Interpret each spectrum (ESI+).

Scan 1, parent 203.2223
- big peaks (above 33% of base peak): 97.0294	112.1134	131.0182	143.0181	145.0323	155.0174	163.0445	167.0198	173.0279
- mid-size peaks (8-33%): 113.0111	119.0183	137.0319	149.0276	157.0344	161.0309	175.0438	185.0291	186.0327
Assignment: Not annotated. RT 0.2 min.

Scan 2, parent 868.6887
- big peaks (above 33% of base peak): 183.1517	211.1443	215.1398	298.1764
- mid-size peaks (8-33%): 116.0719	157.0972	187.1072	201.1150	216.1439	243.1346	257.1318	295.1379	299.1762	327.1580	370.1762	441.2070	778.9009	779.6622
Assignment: Low-mass fragments fit 157.0972 C7H13N2O2+. RT 3.5 min.

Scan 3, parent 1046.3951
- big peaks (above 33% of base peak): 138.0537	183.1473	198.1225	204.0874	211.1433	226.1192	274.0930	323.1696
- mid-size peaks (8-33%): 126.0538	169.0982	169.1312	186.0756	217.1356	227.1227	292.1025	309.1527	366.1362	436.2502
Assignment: No confident match or formula. RT 4.9 min.

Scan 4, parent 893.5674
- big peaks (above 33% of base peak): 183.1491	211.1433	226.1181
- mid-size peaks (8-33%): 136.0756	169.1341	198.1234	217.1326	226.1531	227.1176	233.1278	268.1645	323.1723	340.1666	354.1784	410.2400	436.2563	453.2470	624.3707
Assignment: Low-mass fragments fit 169.1341 C9H17N2O+. RT 5.0 min.

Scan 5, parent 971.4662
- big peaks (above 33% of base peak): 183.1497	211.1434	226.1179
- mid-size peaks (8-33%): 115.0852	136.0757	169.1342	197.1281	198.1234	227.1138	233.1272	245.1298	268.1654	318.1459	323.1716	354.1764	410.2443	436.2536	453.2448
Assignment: Low-mass fragments fit 169.1342 C9H17N2O+, 136.0757 C8H10NO+. Commonly read as 136.0757 (tyrosine immonium), though other structures fit. RT 5.0 min.

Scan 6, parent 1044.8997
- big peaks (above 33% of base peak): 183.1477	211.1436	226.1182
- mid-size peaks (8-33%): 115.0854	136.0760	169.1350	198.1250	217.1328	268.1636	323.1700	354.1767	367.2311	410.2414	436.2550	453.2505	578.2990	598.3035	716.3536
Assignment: Low-mass fragments fit 136.0760 C8H10NO+. RT 5.1 min.

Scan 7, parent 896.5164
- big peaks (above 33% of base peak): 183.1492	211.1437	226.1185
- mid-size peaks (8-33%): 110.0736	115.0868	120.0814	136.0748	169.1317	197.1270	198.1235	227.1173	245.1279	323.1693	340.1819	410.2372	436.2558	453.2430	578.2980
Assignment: Low-mass fragments fit 120.0814 C8H10N+, 115.0868 C5H11N2O+. Commonly read as 120.0814 (phenylalanine immonium), though other structures fit. RT 5.1 min.

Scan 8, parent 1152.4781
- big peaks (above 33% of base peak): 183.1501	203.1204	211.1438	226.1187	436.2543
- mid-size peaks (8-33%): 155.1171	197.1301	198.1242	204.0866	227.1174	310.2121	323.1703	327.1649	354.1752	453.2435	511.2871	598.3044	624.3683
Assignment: Not annotated. RT 5.1 min.

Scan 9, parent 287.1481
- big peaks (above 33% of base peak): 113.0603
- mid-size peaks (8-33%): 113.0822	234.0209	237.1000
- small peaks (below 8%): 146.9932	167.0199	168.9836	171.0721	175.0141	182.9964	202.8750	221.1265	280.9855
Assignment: Candidate ion formulas, none certain: C14H23O6+ 0.14. Low-mass fragments fit 113.0822 C4H9N4+, 113.0603 C6H9O2+. RT 5.1 min.

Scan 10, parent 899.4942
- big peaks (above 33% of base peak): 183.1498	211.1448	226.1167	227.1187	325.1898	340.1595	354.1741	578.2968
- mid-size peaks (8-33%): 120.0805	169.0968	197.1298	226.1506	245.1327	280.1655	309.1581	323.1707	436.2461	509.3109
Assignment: Low-mass fragments fit 120.0805 C8H10N+. Commonly read as 120.0805 (phenylalanine immonium), though other structures fit. RT 5.4 min.

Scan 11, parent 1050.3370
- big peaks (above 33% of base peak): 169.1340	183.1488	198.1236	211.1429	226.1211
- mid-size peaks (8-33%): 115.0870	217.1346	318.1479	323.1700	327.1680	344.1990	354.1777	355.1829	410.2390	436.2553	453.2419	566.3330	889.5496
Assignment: Low-mass fragments fit 169.1340 C9H17N2O+, 115.0870 C5H11N2O+. RT 5.6 min.

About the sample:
Sample origin: Homo sapiens
Acquired on: maXis
Extract: methanol-water (4:1)
Material: breast milk
Method: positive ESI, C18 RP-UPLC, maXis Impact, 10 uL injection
Clinical group: healthy
